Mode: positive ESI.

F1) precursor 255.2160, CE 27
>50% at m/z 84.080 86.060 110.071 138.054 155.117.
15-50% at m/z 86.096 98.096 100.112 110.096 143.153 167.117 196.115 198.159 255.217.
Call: Small ions: 143.153 C8H19N2+, 110.096 C7H12N+, 100.112 C6H14N+, 98.096 C6H12N+, 86.096 C5H12N+, 86.060 C4H8NO+, 84.080 C5H10N+. Possible markers: 86.096 (leucine or isoleucine immonium), 84.080 (lysine or pipecolate immonium). The spectrum may be mixed. Observed at 0.7 min.

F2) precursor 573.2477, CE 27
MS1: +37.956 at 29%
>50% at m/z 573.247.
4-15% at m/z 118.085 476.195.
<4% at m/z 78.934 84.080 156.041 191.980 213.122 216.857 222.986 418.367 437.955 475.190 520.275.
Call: Small ions: 118.085 C5H12NO2+, 84.080 C5H10N+. Possible markers: 84.080 (lysine or pipecolate immonium). Observed at 0.7 min.

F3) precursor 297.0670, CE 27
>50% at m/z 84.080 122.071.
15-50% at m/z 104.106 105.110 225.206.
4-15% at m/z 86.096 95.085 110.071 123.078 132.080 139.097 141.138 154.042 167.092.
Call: Small ions: 132.080 C9H10N+, 95.085 C7H11+, 86.096 C5H12N+, 84.080 C5H10N+. Possible markers: 84.080 (lysine or pipecolate immonium). The spectrum may be mixed. Observed at 0.7 min.

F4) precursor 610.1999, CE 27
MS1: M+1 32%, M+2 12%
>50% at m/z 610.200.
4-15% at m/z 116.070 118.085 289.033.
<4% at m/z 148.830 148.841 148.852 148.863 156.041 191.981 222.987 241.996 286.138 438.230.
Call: Small ions: 118.085 C5H12NO2+, 116.070 C5H10NO2+. Observed at 0.7 min.

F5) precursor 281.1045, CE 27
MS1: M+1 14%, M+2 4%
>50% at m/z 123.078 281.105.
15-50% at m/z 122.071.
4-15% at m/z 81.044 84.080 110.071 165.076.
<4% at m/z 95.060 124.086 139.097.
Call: Best ion formula, uncertain: C12H17N4O2S+. Observed at 0.7 min.
Peaks: 81.044 = C4H5N2+; 84.080 = C5H10N+; 110.071 = C5H8N3+; 122.071 = C6H8N3+; 165.076 = C7H9N4O+; 281.105 = precursor
Chance of each structure for C12H16N4O2S [M+H]+: 44% Cc1ncc(Cn2c(C)c(CCO)sc2=O)c(N)n1; 56% none of these

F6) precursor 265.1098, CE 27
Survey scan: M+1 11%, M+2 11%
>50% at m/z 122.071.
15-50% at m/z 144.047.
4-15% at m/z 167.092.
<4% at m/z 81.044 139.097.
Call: Best ion formula, uncertain: C12H17N4OS+. Observed at 0.7 min.
Peaks: 122.071 = C6H8N3+; 144.047 = C6H10NOS+; 167.092 = C7H11N4O+ loss of C5H6S

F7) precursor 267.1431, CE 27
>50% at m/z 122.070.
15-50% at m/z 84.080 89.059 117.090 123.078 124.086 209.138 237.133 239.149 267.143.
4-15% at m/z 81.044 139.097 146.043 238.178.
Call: Best ion formula, uncertain: C12H19N4O3+. The spectrum may be mixed. Observed at 0.7 min.
Peaks: 81.044 = C4H5N2+; 84.080 = C5H10N+; 117.090 = C6H13O2+; 122.070 = C6H8N3+; 124.086 = C6H10N3+; 139.097 = C6H11N4+; 209.138 = C10H17N4O+ loss of C2H2O2; 237.133 = C11H17N4O2+ loss of CH2O; 239.149 = C11H19N4O2+ loss of CO; 267.143 = precursor

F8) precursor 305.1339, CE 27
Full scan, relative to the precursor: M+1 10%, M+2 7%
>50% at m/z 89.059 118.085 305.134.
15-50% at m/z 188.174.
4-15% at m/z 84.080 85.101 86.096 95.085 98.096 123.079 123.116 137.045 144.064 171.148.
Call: Small ions: 123.116 C9H15+, 118.085 C5H12NO2+, 98.096 C6H12N+, 95.085 C7H11+, 89.059 C4H9O2+, 86.096 C5H12N+, 85.101 C6H13+, 84.080 C5H10N+. Possible markers: 89.059 (polyethylene glycol unit), 84.080 (lysine or pipecolate immonium). Observed at 0.7 min.

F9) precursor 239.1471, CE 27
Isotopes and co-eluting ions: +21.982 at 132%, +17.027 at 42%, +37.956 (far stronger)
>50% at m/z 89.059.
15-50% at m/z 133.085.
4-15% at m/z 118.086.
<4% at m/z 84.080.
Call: Likely pentaethylene glycol, OCCOCCOCCOCCOCCO (C10H22O6, [M+H]+). Likely class: Organooxygen compounds. Observed at 0.7 min.
Peaks: 89.059 = C4H9O2+ from *CCOCCO; 133.085 = C6H13O3+ from *CCOCCOCCO
Chance of each structure for C10H22O6 [M+H]+: 88% pentaethylene glycol, OCCOCCOCCOCCOCCO; 12% none of these

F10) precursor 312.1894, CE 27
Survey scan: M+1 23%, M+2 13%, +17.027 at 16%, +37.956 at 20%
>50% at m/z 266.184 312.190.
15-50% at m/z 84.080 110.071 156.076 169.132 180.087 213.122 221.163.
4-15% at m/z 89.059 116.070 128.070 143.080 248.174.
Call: Likely formula C15H25N3O4 ([M+H]+, ion C15H26N3O4+). Observed at 0.7 min.
Peaks: 84.080 = C5H10N+; 110.071 = C5H8N3+; 116.070 = C5H10NO2+; 128.070 = C6H10NO2+; 143.080 = C6H11N2O2+; 156.076 = C6H10N3O2+; 169.132 = C9H17N2O+; 213.122 = C10H17N2O3+ loss of C5H9NO; 221.163 = C13H21N2O+ loss of C2H5NO3; 248.174 = C14H22N3O+ loss of CH2O2 + H2O; 266.184 = C14H24N3O2+ loss of CH2O2; 312.190 = precursor

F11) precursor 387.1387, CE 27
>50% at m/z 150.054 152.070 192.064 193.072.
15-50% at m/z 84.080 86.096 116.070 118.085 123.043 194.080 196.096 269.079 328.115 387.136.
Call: Small ions: 118.085 C5H12NO2+, 116.070 C5H10NO2+, 86.096 C5H12N+, 84.080 C5H10N+. Possible markers: 86.096 (leucine or isoleucine immonium), 84.080 (lysine or pipecolate immonium). The spectrum may be mixed. Observed at 0.7 min.

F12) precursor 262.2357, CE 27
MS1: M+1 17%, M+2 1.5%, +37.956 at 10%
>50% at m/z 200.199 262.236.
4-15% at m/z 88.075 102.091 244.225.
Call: [M+H]+ of C14H31NO3; best candidate, uncertain: 2-[2-(2-hydroxyethoxy)ethyl-octylamino]ethanol, CCCCCCCCN(CCO)CCOCCO. Likely class: Organonitrogen compounds. Observed at 0.7 min.
Peaks: 88.075 = C4H10NO+; 102.091 = C5H12NO+; 200.199 = C12H26NO+ loss of C2H6O2; 244.225 = C14H30NO2+ loss of H2O; 262.236 = precursor
Chance of each structure for C14H31NO3 [M+H]+: 70% 2-[2-(2-hydroxyethoxy)ethyl-octylamino]ethanol, CCCCCCCCN(CCO)CCOCCO; 30% none of these

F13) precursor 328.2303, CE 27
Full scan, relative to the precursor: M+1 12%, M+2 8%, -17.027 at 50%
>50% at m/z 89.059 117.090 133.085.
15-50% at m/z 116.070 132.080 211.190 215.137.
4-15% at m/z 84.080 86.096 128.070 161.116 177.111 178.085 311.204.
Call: Small ions: 116.070 C5H10NO2+, 89.059 C4H9O2+, 86.096 C5H12N+, 84.080 C5H10N+. Possible markers: 89.059 (polyethylene glycol unit). Observed at 0.7 min.

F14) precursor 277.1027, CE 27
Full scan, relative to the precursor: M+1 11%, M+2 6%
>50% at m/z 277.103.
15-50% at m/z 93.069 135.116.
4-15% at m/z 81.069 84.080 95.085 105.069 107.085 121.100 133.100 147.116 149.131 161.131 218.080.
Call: Best ion formula, uncertain: C10H17N2O7+. This spectrum alone may not be enough to confirm it. Observed at 0.7 min.
Peaks: 81.069 = C6H9+; 84.080 = C5H10N+; 93.069 = C7H9+; 95.085 = C7H11+; 105.069 = C8H9+; 107.085 = C8H11+; 121.100 = C9H13+; 277.103 = precursor

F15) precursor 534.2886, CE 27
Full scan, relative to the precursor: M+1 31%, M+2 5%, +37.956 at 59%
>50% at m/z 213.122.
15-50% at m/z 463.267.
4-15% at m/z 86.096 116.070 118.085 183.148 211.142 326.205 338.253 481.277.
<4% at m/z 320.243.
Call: Likely formula C26H39N5O7 ([M+H]+, ion C26H40N5O7+). This scan alone may not settle the call. Observed at 0.7 min.
Peaks: 86.096 = C5H12N+; 116.070 = C5H10NO2+; 118.085 = C5H12NO2+; 183.148 = C10H19N2O+; 211.142 = C11H19N2O2+; 213.122 = C10H17N2O3+; 326.205 = C16H28N3O4+

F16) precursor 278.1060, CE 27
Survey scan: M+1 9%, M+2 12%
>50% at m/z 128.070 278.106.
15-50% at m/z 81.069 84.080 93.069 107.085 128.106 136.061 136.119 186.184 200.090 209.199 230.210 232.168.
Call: Small ions: 107.085 C8H11+, 93.069 C7H9+, 84.080 C5H10N+, 81.069 C6H9+. Possible markers: 84.080 (lysine or pipecolate immonium). Observed at 0.7 min.

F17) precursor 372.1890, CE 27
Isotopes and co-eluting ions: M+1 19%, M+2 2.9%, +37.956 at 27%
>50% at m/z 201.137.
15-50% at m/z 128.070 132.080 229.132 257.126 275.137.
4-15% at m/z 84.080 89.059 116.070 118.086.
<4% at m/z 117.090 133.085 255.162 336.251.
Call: Likely formula C20H25N3O4 ([M+H]+, ion C20H26N3O4+). Likely class: Carboxylic acids and derivatives. Observed at 0.8 min.
Peaks: 84.080 = C5H10N+; 116.070 = C5H10NO2+; 118.086 = C5H12NO2+; 128.070 = C6H10NO2+; 132.080 = C9H10N+; 201.137 = C13H17N2+; 229.132 = C14H17N2O+; 257.126 = C15H17N2O2+; 275.137 = C15H19N2O3+ loss of C5H7NO
Chance of each structure for C20H25N3O4 [M+H]+: 10% O=C(O)C1CCCN1C(=O)C(Cc1ccccc1)N1CN2CCCC2C1=O (in silico); 90% none of these

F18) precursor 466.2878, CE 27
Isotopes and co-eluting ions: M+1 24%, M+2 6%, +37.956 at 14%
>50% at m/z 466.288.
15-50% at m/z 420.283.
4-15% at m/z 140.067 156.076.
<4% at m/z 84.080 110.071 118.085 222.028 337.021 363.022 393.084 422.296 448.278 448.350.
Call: Losses from the precursor: CO2 to 422.296, CH2O2 to 420.283. Small ions: 118.085 C5H12NO2+, 84.080 C5H10N+. Tentative formulas, best first: C24H40N3O6+ 0.21. Observed at 0.8 min.

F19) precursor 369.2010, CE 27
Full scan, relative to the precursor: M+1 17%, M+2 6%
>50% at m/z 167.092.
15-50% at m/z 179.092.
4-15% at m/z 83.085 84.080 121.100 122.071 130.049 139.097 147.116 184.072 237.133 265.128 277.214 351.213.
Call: Small ions: 130.049 C5H8NO3+, 84.080 C5H10N+, 83.085 C6H11+. Tentative formulas, best first: C18H29N2O6+ 0.24. Observed at 0.8 min.

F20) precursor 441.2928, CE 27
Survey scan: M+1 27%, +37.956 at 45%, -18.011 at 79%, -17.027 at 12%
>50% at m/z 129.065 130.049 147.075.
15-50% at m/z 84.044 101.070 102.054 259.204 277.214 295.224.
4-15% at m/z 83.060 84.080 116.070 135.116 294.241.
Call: Small ions: 135.116 C10H15+, 130.049 C5H8NO3+, 116.070 C5H10NO2+, 102.054 C4H8NO2+, 101.070 C4H9N2O+, 84.080 C5H10N+, 84.044 C4H6NO+, 83.060 C4H7N2+. Possible markers: 84.044 (glutamate or glutamine fragment). Observed at 0.8 min.

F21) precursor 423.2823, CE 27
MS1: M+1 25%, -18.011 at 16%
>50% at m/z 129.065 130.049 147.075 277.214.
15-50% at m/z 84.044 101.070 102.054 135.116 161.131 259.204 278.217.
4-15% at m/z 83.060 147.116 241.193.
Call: Likely formula C23H38N2O5 ([M+H]+, ion C23H39N2O5+). Likely class: Carboxylic acids and derivatives. This scan alone may not settle the call. Observed at 0.8 min.
Peaks: 83.060 = C4H7N2+; 84.044 = C4H6NO+; 101.070 = C4H9N2O+; 102.054 = C4H8NO2+; 129.065 = C5H9N2O2+; 130.049 = C5H8NO3+; 135.116 = C10H15+; 147.075 = C5H11N2O3+; 147.116 = C11H15+; 161.131 = C12H17+; 241.193 = C18H25+; 259.204 = C18H27O+; 277.214 = C18H29O2+

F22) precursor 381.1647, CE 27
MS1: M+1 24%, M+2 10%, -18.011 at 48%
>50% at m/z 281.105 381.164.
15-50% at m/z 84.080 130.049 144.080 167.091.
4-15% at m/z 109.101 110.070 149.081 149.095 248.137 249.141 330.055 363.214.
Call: Small ions: 144.080 C10H10N+, 130.049 C5H8NO3+, 109.101 C8H13+, 84.080 C5H10N+. Possible markers: 84.080 (lysine or pipecolate immonium). Tentative formulas, best first: C18H25N2O7+ 0.32. Observed at 0.8 min.

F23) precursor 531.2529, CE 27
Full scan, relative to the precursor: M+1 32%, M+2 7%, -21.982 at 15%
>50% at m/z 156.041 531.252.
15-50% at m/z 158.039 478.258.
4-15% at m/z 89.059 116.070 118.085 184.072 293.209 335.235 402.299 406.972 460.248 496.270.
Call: Small ions: 118.085 C5H12NO2+, 116.070 C5H10NO2+, 89.059 C4H9O2+. Observed at 0.8 min.

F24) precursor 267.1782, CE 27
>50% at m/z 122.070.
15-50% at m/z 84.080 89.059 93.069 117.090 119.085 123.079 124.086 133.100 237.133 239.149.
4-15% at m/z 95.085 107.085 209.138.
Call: Small ions: 133.100 C10H13+, 119.085 C9H11+, 107.085 C8H11+, 95.085 C7H11+, 93.069 C7H9+, 89.059 C4H9O2+, 84.080 C5H10N+. Possible markers: 89.059 (polyethylene glycol unit), 84.080 (lysine or pipecolate immonium). The spectrum may be mixed. Observed at 0.8 min.

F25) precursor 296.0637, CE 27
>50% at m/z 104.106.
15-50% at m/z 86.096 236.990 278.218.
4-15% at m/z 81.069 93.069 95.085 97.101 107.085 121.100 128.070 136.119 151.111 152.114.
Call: Likely Glycero-3-phosphocholine, C[N+](C)(C)CCOP(=O)([O-])OCC(O)CO (C8H20NO6P, [M+K]+). This ion alone may not settle the call. The spectrum may be mixed. Observed at 0.8 min.
Peaks: 81.069 = C6H9+; 86.096 = C5H12N+; 93.069 = C7H9+; 95.085 = C7H11+; 97.101 = C7H13+; 104.106 = C5H14NO+ choline; 107.085 = C8H11+; 128.070 = C6H10NO2+; 236.990 = C5H11KO6P+ from *CCOP(=O)([O-])OCC(O)CO

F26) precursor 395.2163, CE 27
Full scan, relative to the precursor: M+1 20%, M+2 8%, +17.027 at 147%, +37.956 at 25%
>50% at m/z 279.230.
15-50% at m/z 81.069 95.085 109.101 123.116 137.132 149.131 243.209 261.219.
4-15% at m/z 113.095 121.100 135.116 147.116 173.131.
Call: Small ions: 149.131 C11H17+, 147.116 C11H15+, 137.132 C10H17+, 135.116 C10H15+, 123.116 C9H15+, 121.100 C9H13+, 109.101 C8H13+, 95.085 C7H11+, 81.069 C6H9+. Tentative formulas, best first: C20H31N2O6+ 0.16. Observed at 0.8 min.

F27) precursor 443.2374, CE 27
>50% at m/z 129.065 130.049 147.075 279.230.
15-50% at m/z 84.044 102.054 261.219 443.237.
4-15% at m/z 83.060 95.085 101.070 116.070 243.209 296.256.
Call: Small ions: 130.049 C5H8NO3+, 116.070 C5H10NO2+, 102.054 C4H8NO2+, 101.070 C4H9N2O+, 95.085 C7H11+, 84.044 C4H6NO+, 83.060 C4H7N2+. Possible markers: 84.044 (glutamate or glutamine fragment). Tentative formulas, best first: C21H35N2O8+ 0.21. The spectrum may be mixed. Observed at 0.8 min.

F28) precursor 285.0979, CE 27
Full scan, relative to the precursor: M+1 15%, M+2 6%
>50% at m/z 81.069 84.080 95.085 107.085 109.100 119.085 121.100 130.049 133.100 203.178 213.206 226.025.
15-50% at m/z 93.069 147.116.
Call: Small ions: 147.116 C11H15+, 133.100 C10H13+, 130.049 C5H8NO3+, 121.100 C9H13+, 119.085 C9H11+, 109.100 C8H13+, 107.085 C8H11+, 95.085 C7H11+, 93.069 C7H9+, 84.080 C5H10N+, 81.069 C6H9+. Possible markers: 84.080 (lysine or pipecolate immonium). Tentative formulas, best first: C14H13N4O3+ 0.20. Observed at 0.8 min.

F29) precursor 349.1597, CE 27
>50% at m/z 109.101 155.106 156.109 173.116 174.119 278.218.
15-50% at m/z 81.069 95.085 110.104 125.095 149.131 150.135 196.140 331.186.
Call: Small ions: 149.131 C11H17+, 109.101 C8H13+, 95.085 C7H11+, 81.069 C6H9+. The spectrum may be mixed. Observed at 0.8 min.

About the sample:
Source: Helicoverpa armigera
Mass spectrometer: Thermo Fusion Tribrid Orbitrap
Study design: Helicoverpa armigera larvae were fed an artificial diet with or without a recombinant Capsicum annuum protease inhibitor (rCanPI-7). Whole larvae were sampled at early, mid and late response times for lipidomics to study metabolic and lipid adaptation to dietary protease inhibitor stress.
Run details: method: positive mode; material: whole larvae; time: late response (48 h); treatment: artificial diet (control); medium: artificial diet
Title: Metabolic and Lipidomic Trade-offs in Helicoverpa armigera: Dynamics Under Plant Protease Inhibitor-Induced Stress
